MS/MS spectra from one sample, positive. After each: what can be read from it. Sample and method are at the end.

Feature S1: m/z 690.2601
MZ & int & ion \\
71.050 & 13 & C4H7O+ \\
81.034 & 26 & C5H5O+ \\
83.049 & 19 & C5H7O+ \\
85.029 & 10 & C4H5O2+ \\
93.070 & 9 & C7H9+ \\
95.049 & 11 & C6H7O+ \\
95.086 & 8 & C7H11+ \\
129.055 & 10 & C6H9O3+ \\
181.050 & 100 & C9H9O4+ \\
185.081 & 15 & C9H13O4+ \\
ID: Likely formula C30H40O17 ([M+NH4]+, ion C30H44NO17+). Likely class: Tannins. This scan alone may not settle the call. Retention 176 s.
Possible structures for C30H40O17 [M+NH4]+ (probability): 6% COc1cc(OC)c(OC2OC(COC(=O)c3cc(OC)c(OC4OC(C)C(O)C(O)C4O)c(OC)c3)C(O)C(O)C2O)c(OC)c1 (in silico) | 5% COc1cc(OC2OC(COC(=O)c3cc(OC)c(OC4OC(C)C(O)C(O)C4O)c(OC)c3)C(O)C(O)C2O)cc(OC)c1OC (in silico) | 89% not listed

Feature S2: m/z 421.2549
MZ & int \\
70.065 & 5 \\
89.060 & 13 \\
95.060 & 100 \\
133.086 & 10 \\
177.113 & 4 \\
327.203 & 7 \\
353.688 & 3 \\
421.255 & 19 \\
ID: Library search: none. Ranked ion formulas (unconfirmed): C19H37N2O8+ (score 0.80, explains 93%). If C19H37N2O8+: assigned ions: 327.203 C14H31O8+, 177.113 C8H17O4+, 133.086 C6H13O3+, 95.060 C5H7N2+, 89.060 C4H9O2+, 70.065 C4H8N+. Retention 136 s.

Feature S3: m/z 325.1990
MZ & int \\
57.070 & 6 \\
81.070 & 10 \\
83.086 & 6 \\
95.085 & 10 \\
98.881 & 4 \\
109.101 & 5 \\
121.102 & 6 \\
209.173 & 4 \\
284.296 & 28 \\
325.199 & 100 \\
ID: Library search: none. No confident formula. Low-mass fragments fit 121.102 C9H13+, 109.101 C8H13+, 95.085 C7H11+, 83.086 C6H11+, 81.070 C6H9+, 57.070 C4H9+. Retention 413 s.

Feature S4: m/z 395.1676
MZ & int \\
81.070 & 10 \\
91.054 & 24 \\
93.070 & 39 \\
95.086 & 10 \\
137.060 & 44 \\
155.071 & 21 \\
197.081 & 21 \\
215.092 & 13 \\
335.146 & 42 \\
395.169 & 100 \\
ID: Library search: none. No confident formula. Mass differences fit C2H4O2 to 335.146. Low-mass fragments fit 155.071 C8H11O3+, 95.086 C7H11+, 93.070 C7H9+, 91.054 C7H7+, 81.070 C6H9+. Possible markers: 91.054 (benzyl or tropylium). Retention 286 s.

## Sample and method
Sample origin: Homo sapiens
Instrument: Q Exactive
Preparation in this study: Dry swabs extracted with ethanol-water or methanol-water, with sulfa drug internal standards; reverse-phase C18 LC-MS on Q Exactive, positive electrospray.
Time: day 4
Clinical group: Staphylococcus aureus device infection
Extract: methanol-water (4:1)
Treatment: bacteriophage therapy with antibiotics
Method: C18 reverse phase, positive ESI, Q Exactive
Material: saliva swab
Study: Bacteriophage
